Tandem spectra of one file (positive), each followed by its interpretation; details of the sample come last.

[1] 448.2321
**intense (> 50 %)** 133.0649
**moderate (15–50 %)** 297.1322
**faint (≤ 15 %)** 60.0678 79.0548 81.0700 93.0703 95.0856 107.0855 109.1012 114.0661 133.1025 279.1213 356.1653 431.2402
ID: Ion formula probably C24H34NO7+. Elutes at 5.2 min.
Annotated peaks: 81.0700 = C6H9+; 93.0703 = C7H9+; 95.0856 = C7H11+; 107.0855 = C8H11+; 109.1012 = C8H13+; 133.0649 = C9H9O+; 279.1213 = C15H19O5+ (loss of C9H15NO2); 297.1322 = C15H21O6+ (loss of C9H13NO)

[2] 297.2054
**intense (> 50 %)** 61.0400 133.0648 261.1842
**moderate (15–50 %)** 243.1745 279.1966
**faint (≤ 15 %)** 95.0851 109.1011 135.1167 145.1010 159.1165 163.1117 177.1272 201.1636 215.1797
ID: Ion formula probably C17H29O4+. Elutes at 5.4 min.
Annotated peaks: 95.0851 = C7H11+; 109.1011 = C8H13+ (loss of C9H16O4); 133.0648 = C9H9O+ (loss of C8H20O3); 135.1167 = C10H15+ (loss of C7H14O4); 145.1010 = C11H13+ (loss of C6H16O4); 159.1165 = C12H15+ (loss of C5H14O4); 163.1117 = C11H15O+ (loss of C6H14O3); 177.1272 = C12H17O+ (loss of C5H12O3); 201.1636 = C15H21+ (loss of C2H8O4); 215.1797 = C16H23+ (loss of CH6O4); 243.1745 = C17H23O+ (loss of 3 H2O); 261.1842 = C17H25O2+ (loss of 2 H2O); 279.1966 = C17H27O3+ (loss of H2O)

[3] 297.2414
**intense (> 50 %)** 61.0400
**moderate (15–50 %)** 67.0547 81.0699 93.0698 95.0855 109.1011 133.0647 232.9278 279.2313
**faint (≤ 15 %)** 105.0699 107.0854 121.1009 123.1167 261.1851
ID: Ion formula probably C18H33O3+. Elutes at 5.6 min.
Annotated peaks: 67.0547 = C5H7+; 81.0699 = C6H9+; 93.0698 = C7H9+; 95.0855 = C7H11+; 105.0699 = C8H9+ (loss of C10H24O3); 107.0854 = C8H11+ (loss of C10H22O3); 109.1011 = C8H13+ (loss of C10H20O3); 121.1009 = C9H13+ (loss of C9H20O3); 123.1167 = C9H15+ (loss of C9H18O3); 133.0647 = C9H9O+ (loss of C9H24O2); 279.2313 = C18H31O2+ (loss of H2O)

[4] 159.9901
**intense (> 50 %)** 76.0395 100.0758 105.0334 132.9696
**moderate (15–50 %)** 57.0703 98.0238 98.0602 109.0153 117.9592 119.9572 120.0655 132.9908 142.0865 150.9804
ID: No confident formula. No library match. Elutes at 8.0 min.

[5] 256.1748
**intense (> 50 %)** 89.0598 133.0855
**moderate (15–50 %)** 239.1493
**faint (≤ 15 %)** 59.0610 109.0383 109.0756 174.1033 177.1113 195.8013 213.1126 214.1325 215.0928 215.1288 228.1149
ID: [M+NH4]+ of C10H22O6, probably pentaethylene glycol, OCCOCCOCCOCCOCCO. Class: Organooxygen compounds. Elutes at 11.8 min.
Annotated peaks: 89.0598 = C4H9O2+ (piece *CCOCCO); 133.0855 = C6H13O3+ (piece *CCOCCOCCO); 177.1113 = C8H17O4+ (piece *CCOCCOCCOCCO); 239.1493 = C10H23O6+ (loss of NH3)
Candidates for C10H22O6 [M+NH4]+, with the chance of each: pentaethylene glycol, OCCOCCOCCOCCOCCO, p=88%; other, p=12%

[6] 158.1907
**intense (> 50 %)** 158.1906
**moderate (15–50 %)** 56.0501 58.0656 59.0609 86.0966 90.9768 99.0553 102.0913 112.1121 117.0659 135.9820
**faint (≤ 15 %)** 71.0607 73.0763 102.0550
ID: Likely formula C10H23N ([M+H]+, ion C10H24N+). Elutes at 11.7 min.

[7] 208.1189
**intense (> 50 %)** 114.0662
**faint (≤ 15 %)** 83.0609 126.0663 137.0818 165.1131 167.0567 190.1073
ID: Likely formula C9H13N5O ([M+H]+, ion C9H14N5O+). Elutes at 10.5 min.
Annotated peaks: 83.0609 = C4H7N2+ (loss of C5H7N3O); 114.0662 = C4H8N3O+ (loss of C5H6N2); 126.0663 = C5H8N3O+ (loss of C4H6N2); 137.0818 = C6H9N4+ (loss of C3H5NO); 165.1131 = C8H13N4+ (loss of HNCO)

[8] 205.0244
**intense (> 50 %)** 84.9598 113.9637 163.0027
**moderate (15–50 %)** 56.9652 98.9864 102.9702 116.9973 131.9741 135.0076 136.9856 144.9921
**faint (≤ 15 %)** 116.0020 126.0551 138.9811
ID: Reads as inorganic or metal-containing ion. Elutes at 6.8 min.

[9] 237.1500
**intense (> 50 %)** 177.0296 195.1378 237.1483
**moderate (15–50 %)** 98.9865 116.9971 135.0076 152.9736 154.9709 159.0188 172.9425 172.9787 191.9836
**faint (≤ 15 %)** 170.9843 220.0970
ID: No confident formula. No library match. Elutes at 6.0 min.

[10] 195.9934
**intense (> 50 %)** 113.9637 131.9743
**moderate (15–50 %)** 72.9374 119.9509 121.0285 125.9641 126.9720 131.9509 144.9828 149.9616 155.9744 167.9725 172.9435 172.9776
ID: Reads as inorganic or metal-containing ion. Elutes at 8.0 min.

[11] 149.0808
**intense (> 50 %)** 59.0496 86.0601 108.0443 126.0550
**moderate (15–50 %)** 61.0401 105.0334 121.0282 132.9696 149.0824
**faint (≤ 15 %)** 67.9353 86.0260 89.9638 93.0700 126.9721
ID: Likely formula C6H12O4 ([M+H]+, ion C6H13O4+). Much of the strong signal is not assigned to this ion. Elutes at 6.0 min.

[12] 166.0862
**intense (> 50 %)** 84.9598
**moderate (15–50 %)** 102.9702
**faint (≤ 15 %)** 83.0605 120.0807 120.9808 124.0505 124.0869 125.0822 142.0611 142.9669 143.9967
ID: The ion is C9H12NO2+. Much of the strong signal is not assigned to this ion. Elutes at 6.1 min.

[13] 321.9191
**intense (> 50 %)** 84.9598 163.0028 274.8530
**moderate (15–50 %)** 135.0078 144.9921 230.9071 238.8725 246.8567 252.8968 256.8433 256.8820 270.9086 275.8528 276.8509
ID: Reads as inorganic or metal-containing ion. Elutes at 12.0 min.

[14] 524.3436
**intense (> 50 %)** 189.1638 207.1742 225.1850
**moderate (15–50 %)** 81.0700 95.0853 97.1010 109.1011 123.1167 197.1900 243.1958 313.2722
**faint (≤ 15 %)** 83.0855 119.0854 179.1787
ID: Ranked ion formulas (unconfirmed): C25H50NO10+, score 0.51. Top candidate: [M+NH4]+ of C25H46O10. Under C25H50NO10+: fragment formulas: 313.2722 C19H37O3+, 243.1958 C14H27O3+, 225.1850 C14H25O2+, 207.1742 C14H23O+, 197.1900 C13H25O+, 189.1638 C14H21+, 179.1787 C13H23+, 123.1167 C9H15+, 119.0854 C9H11+, 109.1011 C8H13+, 97.1010 C7H13+, 95.0853 C7H11+, 83.0855 C6H11+, 81.0700 C6H9+. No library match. Elutes at 5.6 min.

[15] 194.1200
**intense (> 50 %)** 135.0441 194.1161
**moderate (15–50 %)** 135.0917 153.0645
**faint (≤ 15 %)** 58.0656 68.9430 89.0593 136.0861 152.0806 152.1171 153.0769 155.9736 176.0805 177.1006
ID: Fragments with one fitting formula: 89.0593 C4H9O2+, 58.0656 C3H8N+. Commonly read as 89.0593 (polyethylene glycol unit), though other structures fit. No confident formula. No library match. Elutes at 11.8 min.

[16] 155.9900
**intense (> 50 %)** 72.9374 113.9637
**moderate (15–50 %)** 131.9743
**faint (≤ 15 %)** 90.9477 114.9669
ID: Reads as inorganic or metal-containing ion. Elutes at 12.1 min.

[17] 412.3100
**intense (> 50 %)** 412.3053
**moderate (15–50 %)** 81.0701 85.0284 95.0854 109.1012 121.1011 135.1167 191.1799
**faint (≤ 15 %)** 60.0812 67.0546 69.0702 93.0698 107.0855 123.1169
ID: Fragments with one fitting formula: 135.1167 C10H15+, 123.1169 C9H15+, 121.1011 C9H13+, 109.1012 C8H13+, 107.0855 C8H11+, 95.0854 C7H11+, 93.0698 C7H9+, 85.0284 C4H5O2+, 81.0701 C6H9+, 69.0702 C5H9+, 67.0546 C5H7+, 60.0812 C3H10N+. Commonly read as 85.0284 (the acylcarnitine marker), though other structures fit. No confident formula. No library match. Elutes at 5.4 min.

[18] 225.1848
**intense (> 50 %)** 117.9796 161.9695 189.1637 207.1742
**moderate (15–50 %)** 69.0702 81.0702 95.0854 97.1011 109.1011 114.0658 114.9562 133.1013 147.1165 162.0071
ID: The ion is C14H25O2+. Elutes at 6.2 min.
Annotated peaks: 69.0702 = C5H9+ (loss of C9H16O2); 81.0702 = C6H9+ (loss of C8H16O2); 95.0854 = C7H11+ (loss of C7H14O2); 97.1011 = C7H13+ (loss of C7H12O2); 109.1011 = C8H13+ (loss of C6H12O2); 147.1165 = C11H15+ (loss of C3H10O2); 189.1637 = C14H21+ (loss of 2 H2O); 207.1742 = C14H23O+ (loss of H2O)

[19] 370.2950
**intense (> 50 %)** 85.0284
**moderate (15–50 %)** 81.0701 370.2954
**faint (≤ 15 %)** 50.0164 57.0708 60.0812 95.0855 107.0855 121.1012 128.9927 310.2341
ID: Likely formula C21H40NO4 ([M]+, ion C21H40NO4+). Elutes at 5.5 min.
Annotated peaks: 57.0708 = C4H9+; 60.0812 = C3H10N+; 81.0701 = C6H9+; 85.0284 = C4H5O2+; 95.0855 = C7H11+; 107.0855 = C8H11+; 121.1012 = C9H13+; 370.2954 = C21H40NO4+ (precursor)

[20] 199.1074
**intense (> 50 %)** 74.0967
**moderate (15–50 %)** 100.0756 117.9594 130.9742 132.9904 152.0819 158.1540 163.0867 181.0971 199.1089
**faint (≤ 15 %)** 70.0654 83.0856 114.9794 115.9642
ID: Likely formula C9H14N2O3 ([M+H]+, ion C9H15N2O3+). Elutes at 9.0 min.
Annotated peaks: 70.0654 = C4H8N+ (loss of C5H7NO3); 74.0967 = C4H12N+ (loss of C5H3NO3); 83.0856 = C6H11+ (loss of C3H4N2O3); 100.0756 = C5H10NO+ (loss of C4H5NO2); 163.0867 = C9H11N2O+ (loss of 2 H2O); 181.0971 = C9H13N2O2+ (loss of H2O); 199.1089 = C9H15N2O3+ (precursor)
Candidates for C9H14N2O3 [M+H]+, with the chance of each: 2-Methyl-3-(2',3',4'-trihydroxybutyl)pyrazine, Cc1nccnc1CC(O)C(O)CO, p=49%; other, p=51%

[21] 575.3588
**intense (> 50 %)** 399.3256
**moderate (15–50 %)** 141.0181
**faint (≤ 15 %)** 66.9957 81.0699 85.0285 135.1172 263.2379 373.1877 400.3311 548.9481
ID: Mass differences fit C6H8O6 to 399.3256. Fragments with one fitting formula: 135.1172 C10H15+, 85.0285 C4H5O2+, 81.0699 C6H9+. Ranked ion formulas (unconfirmed): C34H47N4O4+, score 0.09. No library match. Elutes at 6.2 min.

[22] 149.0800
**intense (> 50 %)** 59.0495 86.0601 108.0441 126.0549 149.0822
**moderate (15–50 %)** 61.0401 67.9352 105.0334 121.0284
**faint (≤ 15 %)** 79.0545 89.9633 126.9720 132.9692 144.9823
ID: Fragments with one fitting formula: 86.0601 C4H8NO+, 59.0495 C3H7O+. No confident formula. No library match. Elutes at 6.8 min.

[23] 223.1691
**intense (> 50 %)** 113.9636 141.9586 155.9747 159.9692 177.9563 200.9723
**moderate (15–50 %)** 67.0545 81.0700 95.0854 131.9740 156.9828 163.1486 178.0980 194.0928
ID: Ion formula probably C14H23O2+. Much of the strong signal is not assigned to this ion. Elutes at 5.8 min.

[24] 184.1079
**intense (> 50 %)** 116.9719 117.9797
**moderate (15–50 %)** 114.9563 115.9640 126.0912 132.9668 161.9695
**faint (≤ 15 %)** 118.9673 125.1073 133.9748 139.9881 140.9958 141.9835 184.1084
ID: Ion formula probably C8H14N3O2+. This ion alone may not settle the call. Much of the strong signal is not assigned to this ion. Elutes at 9.6 min.

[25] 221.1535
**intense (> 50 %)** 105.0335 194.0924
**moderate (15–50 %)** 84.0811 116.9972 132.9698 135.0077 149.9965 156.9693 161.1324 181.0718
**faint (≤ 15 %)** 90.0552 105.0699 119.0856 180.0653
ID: Mass differences fit C2H4O2 to 161.1324. Fragments with one fitting formula: 161.1324 C12H17+, 119.0856 C9H11+, 105.0699 C8H9+, 84.0811 C5H10N+. Commonly read as 84.0811 (lysine or pipecolate immonium), though other structures fit. No confident formula. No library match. Elutes at 5.3 min.

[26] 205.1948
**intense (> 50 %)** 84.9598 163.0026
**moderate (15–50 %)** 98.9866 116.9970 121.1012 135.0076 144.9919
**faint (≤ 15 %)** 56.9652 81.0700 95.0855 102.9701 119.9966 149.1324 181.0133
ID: The ion is C15H25+. Much of the strong signal is not assigned to this ion. Elutes at 5.3 min.

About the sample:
Organism or sample type: Homo sapiens
Acquired on: Q Exactive
Preparation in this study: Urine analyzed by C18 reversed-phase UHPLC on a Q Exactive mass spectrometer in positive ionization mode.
Method: C18 RP-UHPLC positive mode, Q Exactive
Clinical group: type 1 diabetes
Material: urine
Study: SEED Grants - - Urine
